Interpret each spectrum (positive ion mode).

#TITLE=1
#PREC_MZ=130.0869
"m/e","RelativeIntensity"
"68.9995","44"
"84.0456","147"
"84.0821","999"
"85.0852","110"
Tentatively Pipecolic acid, O=C(O)C1CCCCN1 (C6H11NO2, [M+H]+). Class: Carboxylic acids and derivatives. Estimated probability 0.68. Observed at 19 s.
Peaks: m/z 84.0821 C5H10N+; m/z 84.0456 C4H6NO+
Candidates for C6H11NO2 [M+H]+, with the chance of each: Pipecolic acid, O=C(O)C1CCCCN1 68%; none of these 32%

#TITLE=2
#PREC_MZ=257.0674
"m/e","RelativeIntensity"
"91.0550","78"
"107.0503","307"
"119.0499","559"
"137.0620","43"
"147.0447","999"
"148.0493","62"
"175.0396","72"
[M+H]+ of C11H12O7, probably Piscidic Acid, O=C(O)C(O)C(O)(Cc1ccc(O)cc1)C(=O)O. Class: Phenylpropanoic acids. Estimated probability 0.71. Observed at 44 s.
Peaks: m/z 175.0396 C10H7O3+; m/z 147.0447 C9H7O2+; m/z 119.0499 C8H7O+; m/z 107.0503 C7H7O+ hydroxybenzyl; m/z 91.0550 C7H7+ benzyl/tropylium
Candidates for C11H12O7 [M+H]+, with the chance of each: Piscidic Acid, O=C(O)C(O)C(O)(Cc1ccc(O)cc1)C(=O)O 71%; none of these 29%

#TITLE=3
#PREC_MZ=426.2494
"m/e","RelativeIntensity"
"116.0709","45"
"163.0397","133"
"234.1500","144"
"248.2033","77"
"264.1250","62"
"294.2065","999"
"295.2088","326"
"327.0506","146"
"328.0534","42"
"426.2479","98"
Candidate ion formulas, none certain: C22H36NO7+ (71% of fragment height). If C22H36NO7+: fragments: 294.2065 C17H28NO3+, 264.1250 C14H18NO4+, 248.2033 C16H26NO+, 234.1500 C14H20NO2+, 163.0397 C9H7O3+. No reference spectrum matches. Observed at 158 s.

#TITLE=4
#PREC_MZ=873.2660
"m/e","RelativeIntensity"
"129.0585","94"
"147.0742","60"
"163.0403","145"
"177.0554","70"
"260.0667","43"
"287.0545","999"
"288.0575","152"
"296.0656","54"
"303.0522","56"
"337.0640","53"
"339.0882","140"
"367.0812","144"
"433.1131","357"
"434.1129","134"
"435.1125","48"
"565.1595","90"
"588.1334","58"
C38H49O23+; most likely C38H48O23 as [M+H]+. No structure assigned. Observed at 188 s.

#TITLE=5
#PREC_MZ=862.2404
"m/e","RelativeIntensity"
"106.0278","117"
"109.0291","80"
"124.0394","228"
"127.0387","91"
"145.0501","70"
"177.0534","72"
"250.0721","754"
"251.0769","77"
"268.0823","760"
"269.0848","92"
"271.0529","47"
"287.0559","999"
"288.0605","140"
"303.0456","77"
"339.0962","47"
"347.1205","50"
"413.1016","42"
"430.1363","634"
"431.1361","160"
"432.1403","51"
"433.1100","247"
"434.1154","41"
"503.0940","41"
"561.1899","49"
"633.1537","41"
Tentative composition C39H44NO21+. Estimated probability 0.64. Observed at 190 s.
Peaks: m/z 633.1537 C22H33O21+; m/z 433.1100 C28H17O5+; m/z 431.1361 C22H23O9+; m/z 430.1363 C18H24NO11+; m/z 347.1205 C11H23O12+; m/z 287.0559 C15H11O6+; m/z 268.0823 C12H14NO6+; m/z 250.0721 C12H12NO5+; m/z 145.0501 C6H9O4+; m/z 127.0387 C6H7O3+; m/z 109.0291 C6H5O2+

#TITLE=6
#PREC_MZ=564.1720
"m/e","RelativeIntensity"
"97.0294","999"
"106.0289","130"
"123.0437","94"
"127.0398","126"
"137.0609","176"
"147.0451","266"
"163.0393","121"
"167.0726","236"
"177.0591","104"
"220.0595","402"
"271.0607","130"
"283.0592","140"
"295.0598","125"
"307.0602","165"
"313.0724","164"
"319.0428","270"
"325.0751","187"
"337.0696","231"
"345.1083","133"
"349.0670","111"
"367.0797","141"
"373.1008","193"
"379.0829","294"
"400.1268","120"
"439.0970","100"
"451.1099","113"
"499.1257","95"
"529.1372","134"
Precursor loses H2O + NH3 to 529.1372. Small ions: 127.0398 C6H7O3+, 97.0294 C5H5O2+. No confident formula. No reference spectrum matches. Observed at 195 s.

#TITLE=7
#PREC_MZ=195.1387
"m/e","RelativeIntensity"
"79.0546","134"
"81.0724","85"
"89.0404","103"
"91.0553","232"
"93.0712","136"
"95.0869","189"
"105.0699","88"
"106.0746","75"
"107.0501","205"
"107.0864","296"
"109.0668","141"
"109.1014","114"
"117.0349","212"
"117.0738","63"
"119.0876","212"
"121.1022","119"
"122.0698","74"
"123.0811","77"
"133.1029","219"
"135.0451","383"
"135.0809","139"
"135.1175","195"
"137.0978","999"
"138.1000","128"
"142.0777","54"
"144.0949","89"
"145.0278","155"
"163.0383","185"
Precursor loses C2H4O2 to 135.1175. Small ions: 135.1175 C10H15+, 121.1022 C9H13+, 109.1014 C8H13+, 107.0864 C8H11+, 107.0501 C7H7O+, 105.0699 C8H9+, 95.0869 C7H11+, 93.0712 C7H9+, 91.0553 C7H7+, 79.0546 C6H7+. Commonly read as 91.0553 (benzyl or tropylium), though other structures fit. No confident formula. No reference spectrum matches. Observed at 216 s.

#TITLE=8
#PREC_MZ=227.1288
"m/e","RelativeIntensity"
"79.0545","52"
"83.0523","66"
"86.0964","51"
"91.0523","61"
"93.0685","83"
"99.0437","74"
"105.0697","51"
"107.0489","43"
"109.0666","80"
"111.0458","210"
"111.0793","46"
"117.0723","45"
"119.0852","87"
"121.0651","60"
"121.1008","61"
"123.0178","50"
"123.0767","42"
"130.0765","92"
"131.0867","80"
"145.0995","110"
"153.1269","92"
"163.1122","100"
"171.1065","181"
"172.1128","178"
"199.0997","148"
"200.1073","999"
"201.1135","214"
Tentative composition C12H19O4+. The call may need more than this one scan. Much of the strong signal is not assigned to this ion. Observed at 231 s.

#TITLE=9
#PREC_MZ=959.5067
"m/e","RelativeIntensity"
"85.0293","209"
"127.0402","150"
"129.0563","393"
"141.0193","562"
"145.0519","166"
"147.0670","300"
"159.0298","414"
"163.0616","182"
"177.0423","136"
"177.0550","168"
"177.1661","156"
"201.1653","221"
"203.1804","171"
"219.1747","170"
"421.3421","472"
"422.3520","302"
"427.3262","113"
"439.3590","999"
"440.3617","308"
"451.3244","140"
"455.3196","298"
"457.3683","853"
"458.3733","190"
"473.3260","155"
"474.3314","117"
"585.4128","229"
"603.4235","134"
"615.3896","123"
Small ions: 141.0193 C6H5O4+, 127.0402 C6H7O3+, 85.0293 C4H5O2+. No confident formula. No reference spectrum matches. Observed at 260 s.

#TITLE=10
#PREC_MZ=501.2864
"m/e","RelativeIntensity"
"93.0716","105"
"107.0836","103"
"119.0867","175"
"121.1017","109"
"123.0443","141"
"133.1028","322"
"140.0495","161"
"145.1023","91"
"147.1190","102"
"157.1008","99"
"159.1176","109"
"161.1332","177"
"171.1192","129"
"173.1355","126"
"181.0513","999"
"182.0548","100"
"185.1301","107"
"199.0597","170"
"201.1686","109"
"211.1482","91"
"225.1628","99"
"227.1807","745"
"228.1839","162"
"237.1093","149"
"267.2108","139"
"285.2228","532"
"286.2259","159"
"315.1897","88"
Tentative composition C29H41O7+. Estimated probability 0.79. Observed at 382 s.
Peaks: m/z 285.2228 C20H29O+; m/z 267.2108 C20H27+; m/z 227.1807 C17H23+; m/z 211.1482 C16H19+; m/z 181.0513 C9H9O4+; m/z 161.1332 C12H17+; m/z 159.1176 C12H15+; m/z 145.1023 C11H13+; m/z 133.1028 C10H13+; m/z 123.0443 C7H7O2+; m/z 121.1017 C9H13+; m/z 119.0867 C9H11+

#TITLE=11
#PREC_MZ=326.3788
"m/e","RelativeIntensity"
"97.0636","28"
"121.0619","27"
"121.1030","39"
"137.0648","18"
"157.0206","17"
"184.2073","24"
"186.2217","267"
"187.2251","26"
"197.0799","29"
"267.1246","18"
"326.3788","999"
[M]+ of C22H48N; a weak lead is Didecyl-dimethylammonium, CCCCCCCCCC[N+](C)(C)CCCCCCCCCC or something close to it. Class: Organonitrogen compounds. A better scan would help confirm this. Estimated probability 0.58. Observed at 451 s.
Peaks: m/z 326.3788 C22H48N+ (precursor); m/z 186.2217 C12H28N+; m/z 184.2073 C12H26N+
Candidates for C22H48N [M]+, with the chance of each: Didecyl-dimethylammonium, CCCCCCCCCC[N+](C)(C)CCCCCCCCCC 58%; decyl-dimethyl-(8-methylnonyl)azanium, CCCCCCCCCC[N+](C)(C)CCCCCCCC(C)C 4%; none of these 38%

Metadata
Organism or sample type: Ceratotherium simum simum
MS platform: maXis
Study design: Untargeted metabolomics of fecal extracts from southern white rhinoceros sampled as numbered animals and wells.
Sample metadata: material: feces; method: C18 RP-UHPLC, positive mode, Bruker maXis Impact; extract: methanol
Data set: SD Zoo - TheWilds - Maxis
MassIVE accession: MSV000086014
